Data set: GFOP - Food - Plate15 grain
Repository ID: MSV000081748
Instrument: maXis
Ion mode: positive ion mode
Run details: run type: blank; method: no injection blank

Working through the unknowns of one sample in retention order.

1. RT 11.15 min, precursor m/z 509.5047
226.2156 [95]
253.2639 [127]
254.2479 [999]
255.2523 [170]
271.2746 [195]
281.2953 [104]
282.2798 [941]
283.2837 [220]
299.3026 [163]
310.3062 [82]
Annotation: [M+H]+ of C32H64N2O2; a weak lead is N-[2-(tetradecanoylamino)ethyl]hexadecanamide, CCCCCCCCCCCCCCCC(=O)NCCNC(=O)CCCCCCCCCCCCC or something close to it. Likely class: Fatty Acyls. (p = 0.50).
Peak formulas, by exact mass: 226.2156 C14H28NO+ | 253.2639 C16H33N2+ | 254.2479 C16H32NO+ | 271.2746 C16H35N2O+ | 281.2953 C18H37N2+ | 282.2798 C18H36NO+
Chance of each structure for C32H64N2O2 [M+H]+: N-[2-(tetradecanoylamino)ethyl]hexadecanamide, CCCCCCCCCCCCCCCC(=O)NCCNC(=O)CCCCCCCCCCCCC 50% | something else 50%

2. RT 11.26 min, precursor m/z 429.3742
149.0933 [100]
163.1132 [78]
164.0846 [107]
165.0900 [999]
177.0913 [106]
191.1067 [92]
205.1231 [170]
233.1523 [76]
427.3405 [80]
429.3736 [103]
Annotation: Best ion formula, uncertain: C29H49O2+. A better scan would help confirm this. (p = 0.86).
Peak formulas, by exact mass: 165.0900 C10H13O2+ | 177.0913 C11H13O2+ | 191.1067 C12H15O2+ | 205.1231 C13H17O2+ | 233.1523 C15H21O2+ | 429.3736 C29H49O2+ precursor

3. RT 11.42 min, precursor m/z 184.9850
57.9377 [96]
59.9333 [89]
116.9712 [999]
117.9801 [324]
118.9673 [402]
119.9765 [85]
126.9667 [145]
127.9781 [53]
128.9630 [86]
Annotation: Likely inorganic or metal-containing ion. (p = 0.80)

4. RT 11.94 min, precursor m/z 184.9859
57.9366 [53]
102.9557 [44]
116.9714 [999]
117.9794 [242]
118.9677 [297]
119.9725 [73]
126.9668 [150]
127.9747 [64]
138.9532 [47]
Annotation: Likely inorganic or metal-containing ion. (p = 0.80)

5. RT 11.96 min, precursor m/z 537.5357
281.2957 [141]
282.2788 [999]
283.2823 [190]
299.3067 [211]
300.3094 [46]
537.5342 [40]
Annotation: [M+H]+ of C34H68N2O2; a weak lead is N-[2-(hexadecanoylamino)ethyl]hexadecanamide, CCCCCCCCCCCCCCCC(=O)NCCNC(=O)CCCCCCCCCCCCCCC or something close to it. Likely class: Fatty Acyls. (p = 0.53).
Peak formulas, by exact mass: 281.2957 C18H37N2+ | 282.2788 C18H36NO+ | 299.3067 C18H39N2O+ | 537.5342 C34H69N2O2+ precursor
Chance of each structure for C34H68N2O2 [M+H]+: N-[2-(hexadecanoylamino)ethyl]hexadecanamide, CCCCCCCCCCCCCCCC(=O)NCCNC(=O)CCCCCCCCCCCCCCC 53% | something else 47%

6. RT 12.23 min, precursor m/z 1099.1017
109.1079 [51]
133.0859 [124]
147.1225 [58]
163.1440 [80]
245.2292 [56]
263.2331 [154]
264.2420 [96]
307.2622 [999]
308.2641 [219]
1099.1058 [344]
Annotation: Unknown.

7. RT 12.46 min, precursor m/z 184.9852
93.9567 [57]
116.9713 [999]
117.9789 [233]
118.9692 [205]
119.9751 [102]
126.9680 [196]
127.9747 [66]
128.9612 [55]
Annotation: Likely inorganic or metal-containing ion. (p = 0.80)

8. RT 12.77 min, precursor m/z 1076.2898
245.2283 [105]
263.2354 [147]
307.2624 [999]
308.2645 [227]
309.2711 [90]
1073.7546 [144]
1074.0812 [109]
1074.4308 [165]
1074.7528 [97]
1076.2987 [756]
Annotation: Unassigned.

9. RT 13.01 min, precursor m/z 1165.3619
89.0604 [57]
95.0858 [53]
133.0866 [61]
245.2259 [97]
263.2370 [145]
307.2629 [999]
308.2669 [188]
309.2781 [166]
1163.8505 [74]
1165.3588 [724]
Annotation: No annotation.

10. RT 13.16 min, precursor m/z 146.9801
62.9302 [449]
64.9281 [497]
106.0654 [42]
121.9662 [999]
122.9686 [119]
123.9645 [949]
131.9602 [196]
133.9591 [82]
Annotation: Likely inorganic or metal-containing ion. (p = 0.80)

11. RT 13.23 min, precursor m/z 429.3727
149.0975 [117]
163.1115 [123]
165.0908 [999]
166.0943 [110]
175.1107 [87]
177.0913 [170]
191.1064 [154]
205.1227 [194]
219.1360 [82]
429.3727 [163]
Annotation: Ion formula C29H49O2+; adduct and structure open. A better scan would help confirm this. (p = 0.97).
Peak formulas, by exact mass: 163.1115 C11H15O+ | 165.0908 C10H13O2+ | 177.0913 C11H13O2+ | 191.1064 C12H15O2+ | 205.1227 C13H17O2+ | 429.3727 C29H49O2+ precursor

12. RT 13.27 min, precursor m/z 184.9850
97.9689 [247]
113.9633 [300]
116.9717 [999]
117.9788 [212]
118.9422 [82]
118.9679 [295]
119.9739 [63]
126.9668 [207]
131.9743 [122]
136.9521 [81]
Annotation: Likely inorganic or metal-containing ion. (p = 0.80)

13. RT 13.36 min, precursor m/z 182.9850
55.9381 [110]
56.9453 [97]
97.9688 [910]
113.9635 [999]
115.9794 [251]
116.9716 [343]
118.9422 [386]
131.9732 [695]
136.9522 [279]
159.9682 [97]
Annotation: Likely inorganic or metal-containing ion. (p = 0.80)
